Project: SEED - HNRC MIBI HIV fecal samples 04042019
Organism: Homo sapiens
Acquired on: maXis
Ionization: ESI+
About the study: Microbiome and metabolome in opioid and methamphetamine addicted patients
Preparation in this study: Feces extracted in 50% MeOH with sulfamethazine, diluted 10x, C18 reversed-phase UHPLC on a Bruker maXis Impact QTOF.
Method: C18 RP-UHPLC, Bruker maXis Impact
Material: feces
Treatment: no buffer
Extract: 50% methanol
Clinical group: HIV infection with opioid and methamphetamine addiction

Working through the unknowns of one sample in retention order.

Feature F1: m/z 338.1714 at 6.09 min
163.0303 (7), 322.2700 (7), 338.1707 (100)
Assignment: Tentative composition C19H25NNaO3+. This ion alone may not settle the call.

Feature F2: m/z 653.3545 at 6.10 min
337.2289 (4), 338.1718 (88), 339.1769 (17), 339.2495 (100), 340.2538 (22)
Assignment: Tentative composition C38H50N2NaO6+. This ion alone may not settle the call. Confidence 0.56.

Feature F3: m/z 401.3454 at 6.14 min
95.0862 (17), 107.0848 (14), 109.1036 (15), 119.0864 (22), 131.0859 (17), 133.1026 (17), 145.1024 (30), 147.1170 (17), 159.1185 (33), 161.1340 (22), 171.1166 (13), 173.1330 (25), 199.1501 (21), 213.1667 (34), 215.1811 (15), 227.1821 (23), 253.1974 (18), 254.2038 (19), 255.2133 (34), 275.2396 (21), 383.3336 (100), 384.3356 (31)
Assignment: Losses from the precursor: H2O to 383.3336. Small ions: 171.1166 C13H15+, 107.0848 C8H11+.

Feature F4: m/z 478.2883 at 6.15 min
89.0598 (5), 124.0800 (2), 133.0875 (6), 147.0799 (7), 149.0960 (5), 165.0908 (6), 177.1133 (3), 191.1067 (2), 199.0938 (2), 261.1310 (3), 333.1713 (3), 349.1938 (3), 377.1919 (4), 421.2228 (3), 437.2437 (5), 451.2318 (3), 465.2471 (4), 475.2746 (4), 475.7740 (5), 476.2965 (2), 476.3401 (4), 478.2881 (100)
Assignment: Small ions: 165.0908 C10H13O2+, 149.0960 C10H13O+, 89.0598 C4H9O2+.

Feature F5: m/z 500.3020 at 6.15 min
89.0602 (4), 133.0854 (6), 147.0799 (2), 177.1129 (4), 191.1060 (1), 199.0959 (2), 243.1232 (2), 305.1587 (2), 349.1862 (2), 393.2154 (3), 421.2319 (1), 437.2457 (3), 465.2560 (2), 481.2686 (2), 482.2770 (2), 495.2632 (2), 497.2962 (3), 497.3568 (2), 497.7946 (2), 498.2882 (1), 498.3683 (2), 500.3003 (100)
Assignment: Small ions: 133.0854 C6H13O3+, 89.0602 C4H9O2+.

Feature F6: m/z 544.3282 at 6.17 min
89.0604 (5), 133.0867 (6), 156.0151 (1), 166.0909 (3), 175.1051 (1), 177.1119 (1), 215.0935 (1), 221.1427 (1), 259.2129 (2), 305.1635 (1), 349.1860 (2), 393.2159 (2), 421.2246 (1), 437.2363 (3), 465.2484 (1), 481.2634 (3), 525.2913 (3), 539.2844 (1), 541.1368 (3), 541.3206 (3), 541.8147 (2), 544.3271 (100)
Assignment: Not annotated.

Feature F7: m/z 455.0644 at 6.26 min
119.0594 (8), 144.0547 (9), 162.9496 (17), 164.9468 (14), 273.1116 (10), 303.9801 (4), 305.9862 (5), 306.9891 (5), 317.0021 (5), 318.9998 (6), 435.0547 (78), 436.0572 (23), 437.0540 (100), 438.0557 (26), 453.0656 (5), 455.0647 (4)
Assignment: Ranked ion formulas (unconfirmed): C20H17FKN2O7+ 0.13. Losses from the precursor: H2O to 437.0540. Small ions: 119.0594 C7H7N2+.

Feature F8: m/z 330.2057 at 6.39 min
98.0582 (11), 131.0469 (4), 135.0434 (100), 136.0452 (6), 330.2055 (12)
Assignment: Ion formula C20H28NO3+; adduct and structure open. This scan alone may not settle the call. Confidence 0.96.
Peaks:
330.2055 = precursor
135.0434 = C8H7O2+

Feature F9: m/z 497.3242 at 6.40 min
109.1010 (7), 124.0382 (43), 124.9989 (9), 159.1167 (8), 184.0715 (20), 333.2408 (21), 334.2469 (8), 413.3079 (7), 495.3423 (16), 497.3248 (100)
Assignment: Small ions: 159.1167 C12H15+, 109.1010 C8H13+.

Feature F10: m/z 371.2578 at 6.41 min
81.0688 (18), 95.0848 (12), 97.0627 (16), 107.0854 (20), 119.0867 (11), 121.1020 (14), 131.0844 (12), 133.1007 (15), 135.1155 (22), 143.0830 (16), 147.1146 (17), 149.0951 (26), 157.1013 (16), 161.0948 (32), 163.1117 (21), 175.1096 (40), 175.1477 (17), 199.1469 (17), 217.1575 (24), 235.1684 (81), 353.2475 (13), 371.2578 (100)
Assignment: Likely 3-oxochola-4,6-dien-24-oate, CC(CCC(=O)O)C1CCC2C3C=CC4=CC(=O)CCC4(C)C3CCC12C (C24H34O3, [M+H]+). Confidence 0.84.
Ranked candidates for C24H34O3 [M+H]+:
0.84 3-oxochola-4,6-dien-24-oate, CC(CCC(=O)O)C1CCC2C3C=CC4=CC(=O)CCC4(C)C3CCC12C
0.03 C=CCC1CC2=CC(=O)CCC2(C)C2CCC3(C)C(CC(=O)O)CCC3C12
0.13 something else
Peaks:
371.2578 = precursor
353.2475 = C24H33O2+
235.1684 = C15H23O2+
217.1575 = C15H21O+
199.1469 = C15H19+
175.1477 = C13H19+
175.1096 = C12H15O+
163.1117 = C11H15O+
161.0948 = C11H13O+
149.0951 = C10H13O+
135.1155 = C10H15+
133.1007 = C10H13+
131.0844 = C10H11+
107.0854 = C8H11+
95.0848 = C7H11+
81.0688 = C6H9+

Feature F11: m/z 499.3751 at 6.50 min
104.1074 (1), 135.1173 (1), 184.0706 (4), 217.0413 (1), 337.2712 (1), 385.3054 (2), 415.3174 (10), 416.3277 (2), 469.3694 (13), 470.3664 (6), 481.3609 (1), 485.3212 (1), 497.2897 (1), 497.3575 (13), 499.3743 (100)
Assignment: Tentative composition C30H52NaO4+. This scan alone may not settle the call.

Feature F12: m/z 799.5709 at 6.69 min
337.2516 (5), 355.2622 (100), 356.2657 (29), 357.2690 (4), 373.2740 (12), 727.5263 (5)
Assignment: Tentatively CC(CCC(=O)OC1CCC2(C)C(C1)CC(O)C1C2CC(O)C2(C)C(C(C)CCC(=O)O)CCC12)C1CCC2C3C(O)CC4CC(O)CCC4(C)C3CC(O)C12C or a related isomer (C48H78O9, [M+H]+). Confidence 0.51.
Ranked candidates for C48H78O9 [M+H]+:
0.22 CC(CCC(=O)OC1CCC2(C)C(C1)CC(O)C1C2CC(O)C2(C)C(C(C)CCC(=O)O)CCC12)C1CCC2C3C(O)CC4CC(O)CCC4(C)C3CC(O)C12C
0.22 CC(CCC(=O)OC(=O)CCC(C)C1CCC2C3C(O)CC4CC(O)CCC4(C)C3CC(O)C12C)C1CCC2C3C(O)CC4CC(O)CCC4(C)C3CC(O)C12C
0.56 something else
Peaks:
727.5263 = C48H71O5+
355.2622 = C24H35O2+
337.2516 = C24H33O+

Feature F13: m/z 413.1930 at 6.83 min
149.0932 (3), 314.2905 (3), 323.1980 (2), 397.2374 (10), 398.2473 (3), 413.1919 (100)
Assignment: Ion formula C22H30NaO6+; adduct and structure open.

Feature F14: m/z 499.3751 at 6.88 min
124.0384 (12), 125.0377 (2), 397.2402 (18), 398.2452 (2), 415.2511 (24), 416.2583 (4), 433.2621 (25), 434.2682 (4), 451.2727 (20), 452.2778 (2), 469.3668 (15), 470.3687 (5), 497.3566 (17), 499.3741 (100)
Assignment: Tentative composition C30H52NaO4+. This scan alone may not settle the call.

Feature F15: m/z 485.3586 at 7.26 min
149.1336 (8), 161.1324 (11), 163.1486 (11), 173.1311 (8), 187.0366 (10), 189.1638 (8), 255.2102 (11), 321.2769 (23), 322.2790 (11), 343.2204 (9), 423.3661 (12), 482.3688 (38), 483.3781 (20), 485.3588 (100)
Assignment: Tentative composition C29H50NaO4+. This ion alone may not settle the call.

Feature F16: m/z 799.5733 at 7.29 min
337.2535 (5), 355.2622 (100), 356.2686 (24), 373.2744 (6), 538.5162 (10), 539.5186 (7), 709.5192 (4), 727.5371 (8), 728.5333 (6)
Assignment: Tentatively CC(CCC(=O)OC1CCC2(C)C(C1)CC(O)C1C2CC(O)C2(C)C(C(C)CCC(=O)O)CCC12)C1CCC2C3C(O)CC4CC(O)CCC4(C)C3CC(O)C12C or a related isomer (C48H78O9, [M+H]+). Confidence 0.51.
Ranked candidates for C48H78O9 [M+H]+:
0.25 CC(CCC(=O)OC1CCC2(C)C(C1)CC(O)C1C2CC(O)C2(C)C(C(C)CCC(=O)O)CCC12)C1CCC2C3C(O)CC4CC(O)CCC4(C)C3CC(O)C12C
0.25 CC(CCC(=O)OC(=O)CCC(C)C1CCC2C3C(O)CC4CC(O)CCC4(C)C3CC(O)C12C)C1CCC2C3C(O)CC4CC(O)CCC4(C)C3CC(O)C12C
0.50 something else
Peaks:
539.5186 = C38H67O+
356.2686 = C24H36O2+•
355.2622 = C24H35O2+

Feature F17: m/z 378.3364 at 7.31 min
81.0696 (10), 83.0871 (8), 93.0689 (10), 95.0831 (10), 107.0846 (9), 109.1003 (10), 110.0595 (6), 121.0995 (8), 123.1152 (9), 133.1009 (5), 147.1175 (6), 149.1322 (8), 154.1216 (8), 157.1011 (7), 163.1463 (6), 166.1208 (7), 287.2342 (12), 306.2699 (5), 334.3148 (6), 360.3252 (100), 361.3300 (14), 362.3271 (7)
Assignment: A weak lead: FA 20:3;O amide of isobutylamine, C24H43NO2, [M+H]+. Confidence 0.58.
Peaks:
360.3252 = C24H42NO+
166.1208 = C10H16NO+
163.1463 = C12H19+
157.1011 = C12H13+
154.1216 = C9H16NO+
149.1322 = C11H17+
133.1009 = C10H13+
123.1152 = C9H15+
121.0995 = C9H13+
110.0595 = C6H8NO+
109.1003 = C8H13+
107.0846 = C8H11+
93.0689 = C7H9+
81.0696 = C6H9+

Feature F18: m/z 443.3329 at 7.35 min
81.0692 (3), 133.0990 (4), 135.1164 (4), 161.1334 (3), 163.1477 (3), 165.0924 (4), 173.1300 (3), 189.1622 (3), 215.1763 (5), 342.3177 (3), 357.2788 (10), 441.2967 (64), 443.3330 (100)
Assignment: Small ions: 135.1164 C10H15+, 81.0692 C6H9+.

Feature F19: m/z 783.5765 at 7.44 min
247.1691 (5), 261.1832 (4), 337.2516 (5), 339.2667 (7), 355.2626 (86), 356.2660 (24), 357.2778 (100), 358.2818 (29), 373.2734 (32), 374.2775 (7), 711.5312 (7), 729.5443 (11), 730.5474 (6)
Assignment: Tentatively CC(CCC(=O)O)C1CCC2C3C(O)CC4CC(OC(=O)CCC(C)C5CCC6C7C(O)CC8CC(O)CCC8(C)C7CC(O)C56C)CCC4(C)C3CCC12C or a related isomer (C48H78O8, [M+H]+). Confidence 0.51.
Ranked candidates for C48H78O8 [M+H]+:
0.21 CC(CCC(=O)O)C1CCC2C3C(O)CC4CC(OC(=O)CCC(C)C5CCC6C7C(O)CC8CC(O)CCC8(C)C7CC(O)C56C)CCC4(C)C3CCC12C
0.10 CC(CCC(=O)OC1CCC2(C)C(C1)CC(O)C1C2CC(O)C2(C)C(C(C)CCC(=O)O)CCC12)C1CCC2C3CCC4CC(O)CCC4(C)C3CC(O)C12C
0.07 CC(CCC(=O)OC1CCC2(C)C(C1)CC(O)C1C2CC(O)C2(C)C(C(C)CCC(=O)O)CCC12)C1CCC2C3C(O)CC4CC(O)CCC4(C)C3CCC12C
0.62 something else
Peaks:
729.5443 = C48H73O5+
711.5312 = C48H71O4+
373.2734 = C24H37O3+
357.2778 = C24H37O2+
355.2626 = C24H35O2+
339.2667 = C24H35O+
337.2516 = C24H33O+
261.1832 = C17H25O2+
247.1691 = C16H23O2+

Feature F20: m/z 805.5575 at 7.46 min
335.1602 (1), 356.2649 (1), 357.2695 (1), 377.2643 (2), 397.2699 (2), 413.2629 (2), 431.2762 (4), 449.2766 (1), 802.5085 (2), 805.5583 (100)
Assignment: Tentative composition C48H78NaO8+. Confidence 0.66.
Peaks:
805.5583 = precursor
413.2629 = C24H38NaO4+
356.2649 = C22H37NaO2+•

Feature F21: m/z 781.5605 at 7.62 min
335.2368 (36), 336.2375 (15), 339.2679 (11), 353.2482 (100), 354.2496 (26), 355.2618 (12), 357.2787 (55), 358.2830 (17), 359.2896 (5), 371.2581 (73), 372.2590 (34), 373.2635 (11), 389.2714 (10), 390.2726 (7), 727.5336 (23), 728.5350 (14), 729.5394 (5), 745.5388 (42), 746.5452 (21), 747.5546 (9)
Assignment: C48H77O8+; most likely C48H76O8 as [M+H]+. No structure assigned. Class: Steroids and steroid derivatives. Confidence 0.75.
Ranked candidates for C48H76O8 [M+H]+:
0.14 CC(CCC(=O)O)C1CCC2C3C(O)CC4CC(OC(=O)CCC(C)C5CCC6C7C(=O)CC8CC(O)CCC8(C)C7CC(O)C56C)CCC4(C)C3CCC12C (in silico)
0.86 something else
Peaks:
746.5452 = C48H74O6+•
745.5388 = C48H73O6+
728.5350 = C48H72O5+•
371.2581 = C24H35O3+
357.2787 = C24H37O2+
355.2618 = C24H35O2+
339.2679 = C24H35O+
335.2368 = C24H31O+

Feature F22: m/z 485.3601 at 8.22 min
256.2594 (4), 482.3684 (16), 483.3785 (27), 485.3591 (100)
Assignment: Tentative composition C29H50NaO4+. This ion alone may not settle the call.

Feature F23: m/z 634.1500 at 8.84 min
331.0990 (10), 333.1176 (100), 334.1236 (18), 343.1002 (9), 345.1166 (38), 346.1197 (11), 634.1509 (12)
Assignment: Ranked ion formulas (unconfirmed): C30H29NNaO13+ 0.11.

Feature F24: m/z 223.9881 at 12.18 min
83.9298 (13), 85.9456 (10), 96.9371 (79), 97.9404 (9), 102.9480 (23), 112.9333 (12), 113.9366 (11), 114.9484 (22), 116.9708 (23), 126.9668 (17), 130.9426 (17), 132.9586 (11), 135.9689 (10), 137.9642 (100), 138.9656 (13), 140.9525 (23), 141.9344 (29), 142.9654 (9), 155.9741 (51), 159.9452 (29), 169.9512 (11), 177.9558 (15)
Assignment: Reads as inorganic or metal-containing ion. Confidence 0.65.
